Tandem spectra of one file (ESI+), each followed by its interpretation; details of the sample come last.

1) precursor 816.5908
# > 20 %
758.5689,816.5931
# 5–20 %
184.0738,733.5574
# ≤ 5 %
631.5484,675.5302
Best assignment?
The ion is C48H83NO7P+. RT = 6.0 min

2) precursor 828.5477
# > 20 %
828.5540 [precursor]
# 5–20 %
629.5419,643.5860,645.4854,769.4762 [C43H71NaO8P+ loss of C3H9N]
# ≤ 5 %
184.0742,340.2875,342.3140,392.3297,623.5090,627.5339,628.5428,770.5724,783.5786,806.5761
Annotation?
Ion formula probably C46H80NNaO8P+. Confidence 0.85. RT = 6.1 min

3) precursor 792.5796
# > 20 %
184.0731 [C5H15NO4P+],603.5347 [C39H71O4+ loss of C3H12NO6P]
# 5–20 %
775.5471 [C42H80O10P+ loss of NH3]
# ≤ 5 %
339.2907 [C21H39O3+]
What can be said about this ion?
Ion formula probably C42H83NO10P+. Likely class: Glycerophospholipids. Confidence 0.75. RT = 6.1 min

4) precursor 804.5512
# > 20 %
804.5558 [precursor]
# 5–20 %
621.4859,745.4789 [C41H71NaO8P+ loss of C3H9N]
# ≤ 5 %
184.0728,599.5027,605.5434,758.5751,759.5717,782.5695,783.5695
What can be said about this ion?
C44H80NNaO8P+; most likely C44H80NO8P as [M+Na]+. No structure assigned. Likely class: Glycerophospholipids. Confidence 0.73. RT = 6.2 min

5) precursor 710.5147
# > 20 %
350.2459,361.2747 [C23H37O3+],710.5134 [precursor]
# 5–20 %
569.4934 [C38H65O3+ loss of C2H8NO4P]
# ≤ 5 %
203.1799 [C15H23+],252.2679 [C17H34N+],265.2532 [C18H33O+],484.2839 [C25H43NO6P+],692.5008 [C40H71NO6P+ loss of H2O]
Annotation?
Ion formula probably C40H73NO7P+. RT = 6.3 min

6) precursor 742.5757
# > 20 %
601.5113
# 5–20 %
314.2784,599.5053 [C39H67O4+ loss of C3H14NO3P],600.5089 [C35H71NO4P+ loss of C7H10O3]
# ≤ 5 %
313.2750 [C19H37O3+]
Identity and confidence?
A weak lead: PC O-34:3, C42H80NO7P, [M+H]+. This scan alone may not settle the call. Confidence 0.63. RT = 6.3 min

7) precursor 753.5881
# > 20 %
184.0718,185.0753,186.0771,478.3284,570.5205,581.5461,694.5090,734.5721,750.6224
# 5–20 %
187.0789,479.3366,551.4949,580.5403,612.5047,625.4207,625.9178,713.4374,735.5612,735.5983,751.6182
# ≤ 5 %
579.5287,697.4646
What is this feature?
Ion formula probably C41H83N2NaO6P+. This scan alone may not settle the call. RT = 6.4 min

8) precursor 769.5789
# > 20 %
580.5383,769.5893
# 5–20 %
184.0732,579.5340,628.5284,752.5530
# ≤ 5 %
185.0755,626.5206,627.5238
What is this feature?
Ion formula probably C40H83NO10P+. The selected precursor is its M+1 isotope peak. Confidence 0.71. RT = 6.4 min

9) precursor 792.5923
# > 20 %
651.5338,734.5704
# 5–20 %
184.0731 [C5H15NO4P+],607.5580
# ≤ 5 %
652.5407 [C39H75NO4P+ loss of C7H8O3]
Annotation?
Ion formula probably C46H83NO7P+. This scan alone may not settle the call. Confidence 0.70. RT = 6.5 min

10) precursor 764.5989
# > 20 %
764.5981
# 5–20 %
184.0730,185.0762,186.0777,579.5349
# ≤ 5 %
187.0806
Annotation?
Ion formula probably C43H84NNaO6P+. This ion alone may not settle the call. RT = 6.6 min

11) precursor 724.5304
# > 20 %
361.2726 [C23H37O3+],364.2597 [C18H39NO4P+],484.2822 [C25H43NO6P+],583.5074 [C39H67O3+ loss of C2H8NO4P],724.5259 [precursor]
# 5–20 %
203.1793 [C15H23+],266.2841 [C18H36N+],269.2264 [C20H29+],279.2683 [C19H35O+],438.2976 [C21H45NO6P+],706.5176 [C41H73NO6P+ loss of H2O]
# ≤ 5 %
330.2794 [C22H36NO+]
Identity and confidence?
A weak lead: PE O-36:5, C41H74NO7P, [M+H]+. Confidence 0.59. RT = 6.6 min

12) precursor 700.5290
# > 20 %
337.2747 [C21H37O3+],364.2627,559.5104 [C37H67O3+ loss of C2H8NO4P],700.5287 [precursor]
# 5–20 %
460.2813 [C23H43NO6P+]
# ≤ 5 %
266.2837 [C18H36N+],279.2697 [C19H35O+],313.2730 [C19H37O3+],682.5211 [C39H73NO6P+ loss of H2O]
What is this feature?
A weak lead: PE O-34:3, C39H74NO7P, [M+H]+. Confidence 0.58. RT = 6.7 min

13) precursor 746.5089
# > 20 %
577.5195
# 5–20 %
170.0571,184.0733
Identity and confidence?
A weak lead: PE O-36:5, C41H74NO7P, [M+Na]+. This scan alone may not settle the call. Confidence 0.68. RT = 6.7 min

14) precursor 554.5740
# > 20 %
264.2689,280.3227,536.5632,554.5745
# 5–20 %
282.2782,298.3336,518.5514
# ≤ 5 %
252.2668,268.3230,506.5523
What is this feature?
Precursor loses H2O to 536.5632, 2 H2O to 518.5514. No formula scored well. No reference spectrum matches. RT = 6.8 min

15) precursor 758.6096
# > 20 %
184.0733 [C5H15NO4P+],758.6039 [precursor]
# 5–20 %
603.5349 [C39H71O4+ loss of C4H14NO3P]
# ≤ 5 %
617.5422
Which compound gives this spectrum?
Ion formula probably C43H85NO7P+. This scan alone may not settle the call. Confidence 0.76. RT = 6.8 min

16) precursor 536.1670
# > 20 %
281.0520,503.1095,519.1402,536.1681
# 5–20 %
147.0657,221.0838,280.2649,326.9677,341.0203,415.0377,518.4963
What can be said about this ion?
Likely siloxane background ion. Confidence 0.95. RT = 6.9 min

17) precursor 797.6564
# > 20 %
184.0732 [C5H15NO4P+],654.5548,656.5617
# 5–20 %
185.0760,608.5704,655.5568
Best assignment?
Ion formula probably C46H90N2O6P+. Confidence 0.90. RT = 7.0 min

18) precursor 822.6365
# > 20 %
822.6402 [precursor]
# 5–20 %
184.0735 [C5H15NO4P+],764.6111 [C46H85O6P+•]
# ≤ 5 %
681.5804,763.6055
Which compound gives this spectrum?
C48H89NO7P+; most likely C48H88NO7P as [M+H]+. No structure assigned. Confidence 0.82. RT = 7.1 min

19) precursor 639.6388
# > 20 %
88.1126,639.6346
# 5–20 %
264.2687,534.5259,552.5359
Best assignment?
Low-mass fragments fit 88.1126 C5H14N+. Ranked ion formulas (unconfirmed): C40H83N2O3+ (55% of fragment height). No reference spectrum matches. RT = 7.1 min

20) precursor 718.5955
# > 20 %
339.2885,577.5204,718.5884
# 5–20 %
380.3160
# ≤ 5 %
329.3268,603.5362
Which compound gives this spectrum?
Ranked ion formulas (unconfirmed): C44H80NO6+ (91% of fragment height). Under C44H80NO6+: assigned ions: 603.5362 C39H71O4+, 577.5204 C37H69O4+, 380.3160 C23H42NO3+, 339.2885 C21H39O3+. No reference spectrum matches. RT = 7.1 min

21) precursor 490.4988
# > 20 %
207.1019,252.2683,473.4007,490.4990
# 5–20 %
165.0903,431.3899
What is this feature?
Ion formula probably C33H64NO+. This ion alone may not settle the call. Some main peaks are unassigned, so the spectrum may be mixed. RT = 7.1 min

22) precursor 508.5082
# > 20 %
252.2692 [C17H34N+],490.4989 [C33H64NO+ loss of H2O]
# 5–20 %
508.5108 [precursor]
What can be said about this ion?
C33H66NO2+; most likely C33H65NO2 as [M+H]+. No structure assigned. This scan alone may not settle the call. Confidence 0.76. RT = 7.1 min.
Candidates for C33H65NO2 [M+H]+, with the chance of each: N-[(E,2R)-2-hydroxyheptadec-3-enyl]hexadecanamide, CCCCCCCCCCCCCC=CC(O)CNC(=O)CCCCCCCCCCCCCCC (36%) | not listed (64%)

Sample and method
Organism: Mus musculus
Treatment: palmitate + oleate
Method: QTOF positive mode
Material: macrophages
Genotype: RAGE knockout
Study: Metabolomics Workbench ST000684 - GNPS - Effect of fatty acids on macrophage (wild type versus knockout) lipid levels
Accession: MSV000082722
